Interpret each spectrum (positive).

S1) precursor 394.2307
394.231 100 C18H33N3NaO5+ precursor
127.075 37 C7H11O2+
308.194 27 C14H27N3NaO3+ (C4H6O2 lost)
292.199 8 C14H27N3NaO2+ (C4H6O3 lost)
350.242 7 C17H33N3NaO3+ (CO2 lost)
289.142 4
265.188 3 C13H26N2NaO2+ (C5H7NO3 lost)
233.153 3 C15H21O2+ (C3H12N3NaO3 lost)
359.148 2
224.174 1
303.158 1
What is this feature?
Tentative composition C18H33N3NaO5+. (p = 0.55). RT = 223 s

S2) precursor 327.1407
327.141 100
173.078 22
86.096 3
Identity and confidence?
Fragments with one fitting formula: 86.096 C5H12N+. Often a marker: 86.096 (leucine or isoleucine immonium); isomers are possible. RT = 156 s

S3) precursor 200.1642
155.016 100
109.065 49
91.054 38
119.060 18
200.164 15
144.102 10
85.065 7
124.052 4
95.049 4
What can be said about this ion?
Tentative composition C11H22NO2+. Some main peaks are unassigned, so the spectrum may be mixed. RT = 195 s

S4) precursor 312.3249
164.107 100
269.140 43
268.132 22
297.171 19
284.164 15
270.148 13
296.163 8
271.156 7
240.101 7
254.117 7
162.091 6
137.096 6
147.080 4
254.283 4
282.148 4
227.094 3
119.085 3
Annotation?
Unknown. RT = 328 s

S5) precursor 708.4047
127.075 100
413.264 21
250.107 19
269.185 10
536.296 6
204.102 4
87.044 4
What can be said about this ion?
Fragments with one fitting formula: 127.075 C7H11O2+. Candidate ion formulas, none certain: C36H58N3O11+ (100% of fragment height). RT = 330 s

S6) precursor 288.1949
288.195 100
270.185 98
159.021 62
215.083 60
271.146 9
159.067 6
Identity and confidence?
Ion formula C18H26NO2+; adduct and structure open. RT = 227 s

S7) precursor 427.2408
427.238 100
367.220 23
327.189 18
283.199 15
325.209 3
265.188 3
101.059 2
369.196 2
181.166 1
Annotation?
Precursor loses C2H4O2 to 367.220, C6H10O5 to 265.188. Candidate ion formulas, none certain: C19H36N2NaO7+ (89% of fragment height). RT = 219 s

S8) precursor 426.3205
355.263 100 C24H35O2+ (H9NO3 lost)
193.086 59 C11H13O3+
217.086 41 C13H13O3+
373.271 35
381.170 23
383.184 17
325.179 7
337.254 6
385.162 5
227.180 5
339.123 5
90.977 5
147.117 4 C11H15+
197.941 4
159.118 4
213.165 4
387.999 4
360.434 4
151.037 3
94.076 3
Which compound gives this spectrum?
Tentatively cholic acid, CC(CCC(=O)O)C1CCC2C3C(O)CC4CC(O)CCC4(C)C3CC(O)C12C or a related isomer (C24H40O5, [M+NH4]+). (p = 0.57). RT = 239 s.
Candidates for C24H40O5 [M+NH4]+, with the chance of each: cholic acid, CC(CCC(=O)O)C1CCC2C3C(O)CC4CC(O)CCC4(C)C3CC(O)C12C (0.13); 1,3,12-Trihydroxycholan-24-oic acid, CC(CCC(=O)O)C1CCC2C3CCC4CC(O)CC(O)C4(C)C3CC(O)C12C (0.11); 1beta,3alpha,7alpha-Trihydroxy-5beta-cholan-24-oic Acid, CC(CCC(=O)O)C1CCC2C3C(O)CC4CC(O)CC(O)C4(C)C3CCC12C (0.09); CC(CCC(=O)O)C1CC(O)C2C3CCC4CC(O)CCC4(C)C3C(O)CC12C (0.06); avicholic acid, CC(CCC(=O)O)C1C(O)CC2C3C(O)CC4CC(O)CCC4(C)C3CCC21C (0.06); none of these (0.55)

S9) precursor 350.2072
120.081 100 C8H10N+
191.118 67 C11H15N2O+ (C7H13NO3 lost)
219.113 17 C12H15N2O2+ (C6H13NO2 lost)
86.096 10 C5H12N+
279.170 6 C15H23N2O3+ (C3H5NO lost)
123.117 5 C9H15+
350.206 5 C18H28N3O4+ precursor
171.125 5
243.147 4
132.102 4
Best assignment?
Tentatively Ala-Phe-Ile, CCC(C)C(NC(=O)C(Cc1ccccc1)NC(=O)C(C)N)C(=O)O or a related isomer (C18H27N3O4, [M+H]+). (p = 0.51). RT = 144 s.
Candidates for C18H27N3O4 [M+H]+, with the chance of each: Ala-Phe-Leu, CC(C)CC(NC(=O)C(Cc1ccccc1)NC(=O)C(C)N)C(=O)O (0.16); Ala-Phe-Ile, CCC(C)C(NC(=O)C(Cc1ccccc1)NC(=O)C(C)N)C(=O)O (0.12); none of these (0.72)

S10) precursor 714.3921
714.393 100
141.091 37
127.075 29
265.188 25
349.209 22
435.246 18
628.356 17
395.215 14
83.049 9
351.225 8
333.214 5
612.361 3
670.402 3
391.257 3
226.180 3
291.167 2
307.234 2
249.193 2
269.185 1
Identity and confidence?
Fragments with one fitting formula: 141.091 C8H13O2+, 127.075 C7H11O2+, 83.049 C5H7O+. RT = 355 s

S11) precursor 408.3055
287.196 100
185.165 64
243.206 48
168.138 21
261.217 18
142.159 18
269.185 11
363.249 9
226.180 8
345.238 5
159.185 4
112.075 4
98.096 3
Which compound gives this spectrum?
Fragments with one fitting formula: 168.138 C10H18NO+, 142.159 C9H20N+. RT = 183 s

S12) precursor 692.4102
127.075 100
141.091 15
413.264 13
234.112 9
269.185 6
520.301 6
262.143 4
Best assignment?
Fragments with one fitting formula: 141.091 C8H13O2+, 127.075 C7H11O2+. Candidate ion formulas, none certain: C36H58N3O10+ (100% of fragment height). RT = 356 s

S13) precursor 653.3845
229.154 100 C11H21N2O3+
86.096 62 C5H12N+
185.165 12 C10H21N2O+
129.102 12 C6H13N2O+
215.139 9 C10H19N2O3+
425.239 9 C20H33N4O6+
183.149 8 C10H19N2O+
84.081 7 C5H10N+
213.159 4 C11H21N2O2+
324.191 4
136.076 4
333.062 4
120.081 3
115.086 3
116.071 3
Best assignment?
Tentative composition C31H53N6O9+. (p = 0.63). RT = 172 s

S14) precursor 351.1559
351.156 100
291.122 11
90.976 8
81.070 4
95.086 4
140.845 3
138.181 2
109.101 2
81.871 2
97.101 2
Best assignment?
Ion formula C20H24NaO4+; adduct and structure open. Another ion of the same compound would help confirm this. RT = 279 s

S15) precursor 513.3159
313.292 100
127.075 77 C7H11O2+
141.091 64 C8H13O2+
312.289 51 C19H38NO2+
256.235 44
255.231 37 C16H31O2+
123.117 32 C9H15+
102.091 30 C5H12NO+
81.070 14 C6H9+
124.120 14
103.094 6
84.081 5 C5H10N+
339.308 5
269.186 5 C14H25N2O3+
95.085 4
82.073 3
What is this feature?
Tentative composition C26H45N2O8+. Another ion of the same compound would help confirm this. (p = 0.60). RT = 317 s

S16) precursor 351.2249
351.225 100 C17H32N2NaO4+ precursor
127.075 15 C7H11O2+
265.188 12 C13H26N2NaO2+ (C4H6O2 lost)
243.206 3 C13H27N2O2+ (C4H5NaO2 lost)
102.091 3 C5H12NO+
113.060 3 C6H9O2+
142.159 3 C9H20N+
307.235 2 C16H32N2NaO2+ (CO2 lost)
226.180 2 C13H24NO2+ (C4H8NNaO2 lost)
167.068 1 C7H12NaO3+ (C10H20N2O lost)
123.116 1 C9H15+
193.139 1
202.107 1 C9H16NO4+ (C8H16NNa lost)
120.080 1 C8H10N+
102.055 1 C4H8NO2+
249.194 1 C13H26N2NaO+ (C4H6O3 lost)
192.101 1 C11H14NO2+ (C6H18NNaO2 lost)
267.133 1
81.070 1 C6H9+
86.096 1 C5H12N+
206.118 1
What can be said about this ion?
Tentative composition C17H32N2NaO4+. Another ion of the same compound would help confirm this. (p = 0.82). RT = 179 s

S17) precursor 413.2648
127.075 100 C7H11O2+
91.054 28 C7H7+
321.261 25
92.057 10
320.258 8 C20H34NO2+ (CH3NO4 lost)
133.065 6 C9H9O+
301.198 4
168.138 4 C10H18NO+
269.185 4
Identity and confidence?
Tentative composition C21H37N2O6+. This scan alone may not settle the call. (p = 0.84). RT = 304 s

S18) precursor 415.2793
127.075 100 C7H11O2+
133.065 22 C9H9O+
119.085 15 C9H11+
185.165 8 C10H21N2O+
86.096 7 C5H12N+
357.146 4
Annotation?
Tentative composition C21H39N2O6+. (p = 0.51). RT = 299 s

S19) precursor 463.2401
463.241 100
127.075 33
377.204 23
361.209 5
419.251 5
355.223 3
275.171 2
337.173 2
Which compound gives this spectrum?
Precursor loses CO2 to 419.251. Fragments with one fitting formula: 127.075 C7H11O2+. RT = 298 s

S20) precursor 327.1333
136.076 100 C8H10NO+ (C10H9NO3 lost)
327.133 28 C18H19N2O4+ precursor
107.049 27 C7H7O+
299.138 14 C17H19N2O3+ (CO lost)
169.133 14
221.092 14 C11H13N2O3+ (C7H6O lost)
86.096 10 C5H12N+
197.128 9
86.060 8 C4H8NO+
171.076 7 C7H11N2O3+ (C11H8O lost)
211.144 7
254.117 7 C16H16NO2+ (C2H3NO2 lost)
183.149 7
214.155 6
114.042 4
299.069 4
184.153 4
119.049 3
What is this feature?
Likely O=C1NC(Cc2ccc(O)cc2)C(=O)NC1Cc1ccc(O)cc1 or a close isomer (C18H18N2O4, [M+H]+). (p = 0.77). RT = 96 s.
Candidates for C18H18N2O4 [M+H]+, with the chance of each: O=C1NC(Cc2ccc(O)cc2)C(=O)NC1Cc1ccc(O)cc1 (0.77); none of these (0.23)

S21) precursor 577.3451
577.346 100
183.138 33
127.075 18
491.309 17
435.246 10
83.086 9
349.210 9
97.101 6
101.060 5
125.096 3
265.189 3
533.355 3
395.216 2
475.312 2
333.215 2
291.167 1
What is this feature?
Fragments with one fitting formula: 127.075 C7H11O2+, 125.096 C8H13O+, 101.060 C5H9O2+, 97.101 C7H13+, 83.086 C6H11+. RT = 353 s

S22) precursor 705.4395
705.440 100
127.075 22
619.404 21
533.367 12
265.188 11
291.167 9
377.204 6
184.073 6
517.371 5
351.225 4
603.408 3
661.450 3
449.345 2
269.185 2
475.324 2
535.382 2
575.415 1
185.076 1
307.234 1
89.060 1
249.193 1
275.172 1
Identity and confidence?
Precursor loses CO2 to 661.450. Fragments with one fitting formula: 127.075 C7H11O2+. RT = 326 s

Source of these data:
Species: Homo sapiens
Mass spectrometer: Q Exactive
Preparation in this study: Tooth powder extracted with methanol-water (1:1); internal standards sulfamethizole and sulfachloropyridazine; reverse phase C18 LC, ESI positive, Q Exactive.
Clinical group: no disease reported
Method: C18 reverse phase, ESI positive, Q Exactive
Extract: methanol-water (1:1)
Material: tooth powder
Project: phase2 1000 teeth
